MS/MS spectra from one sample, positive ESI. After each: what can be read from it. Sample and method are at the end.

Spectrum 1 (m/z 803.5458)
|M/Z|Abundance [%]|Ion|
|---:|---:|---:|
|184.0758|11.35||
|185.0802|3.46||
|243.1145|3.68||
|266.8443|3.57||
|285.0361|3.84||
|286.1346|3.30||
|291.1462|3.57||
|293.1712|3.84||
|301.1407|8.20|C16H22NaO4+|
|331.2523|3.36||
|397.0639|3.62||
|407.4735|3.52||
|413.2664|100.00||
|413.3164|10.50||
|413.3692|3.73||
|414.2713|25.56||
|415.2751|5.91||
|417.3841|3.25||
|421.3108|3.52||
|431.2772|3.94||
|537.3924|5.38||
|749.3618|5.22||
Assignment: Best ion formula, uncertain: C48H76NaO8+. Retention time: 9.9 min.

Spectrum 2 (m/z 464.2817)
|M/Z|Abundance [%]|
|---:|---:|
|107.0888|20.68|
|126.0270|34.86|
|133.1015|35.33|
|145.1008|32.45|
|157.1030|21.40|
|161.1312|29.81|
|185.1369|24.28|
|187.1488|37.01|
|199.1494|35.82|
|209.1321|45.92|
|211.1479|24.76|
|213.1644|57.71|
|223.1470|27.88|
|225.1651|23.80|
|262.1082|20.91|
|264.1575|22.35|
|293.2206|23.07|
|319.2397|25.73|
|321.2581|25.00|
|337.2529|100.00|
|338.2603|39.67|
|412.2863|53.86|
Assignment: Small ions: 145.1008 C11H13+, 133.1015 C10H13+. Retention time: 5.1 min.

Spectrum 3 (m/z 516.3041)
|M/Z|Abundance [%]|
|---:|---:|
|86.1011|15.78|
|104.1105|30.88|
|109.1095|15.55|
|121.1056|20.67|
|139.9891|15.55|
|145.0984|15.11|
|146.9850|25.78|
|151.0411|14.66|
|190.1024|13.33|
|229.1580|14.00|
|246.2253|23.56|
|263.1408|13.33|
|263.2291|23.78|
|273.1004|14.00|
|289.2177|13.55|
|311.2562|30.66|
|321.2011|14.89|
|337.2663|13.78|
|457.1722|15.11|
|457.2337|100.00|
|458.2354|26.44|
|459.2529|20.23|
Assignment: A weak lead: LPC 16:1, C24H48NO7P, [M+Na]+. Retention time: 6.4 min.

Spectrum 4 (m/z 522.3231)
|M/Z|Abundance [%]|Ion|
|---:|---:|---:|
|102.0580|12.27||
|132.0844|21.85|C6H14NS+|
|148.0056|100.00|C4H6NO3S+|
|148.0442|14.45||
|149.0204|11.09||
|159.1175|10.42|C12H15+|
|169.0728|11.43|C8H11NO3+•|
|172.0504|11.26||
|175.1592|10.42||
|187.1454|10.93||
|238.1765|11.26||
|280.1826|11.60|C20H24O+•|
|305.1582|11.77|C18H25O2S+|
|340.1518|11.60||
|379.3058|12.10|C23H41NO3+•|
|380.8327|11.93||
|381.1393|13.11||
|416.1038|11.93||
|417.4876|11.77||
|446.2099|11.26||
|504.3173|18.15|C29H46NO4S+ loss of H2O|
|520.2666|18.65||
Assignment: Best ion formula, uncertain: C29H48NO5S+. This spectrum alone may not be enough to confirm it. Retention time: 4.9 min.

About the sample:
Sample origin: Mus musculus
Acquired on: maXis
Preparation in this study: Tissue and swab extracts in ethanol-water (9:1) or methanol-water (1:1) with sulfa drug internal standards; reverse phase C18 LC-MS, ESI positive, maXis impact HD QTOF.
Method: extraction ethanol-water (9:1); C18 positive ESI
Health: healthy
Genotype: germ free
Extract: ethanol-water (9:1)
Sex: female
Project: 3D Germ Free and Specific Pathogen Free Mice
Tags: mouse
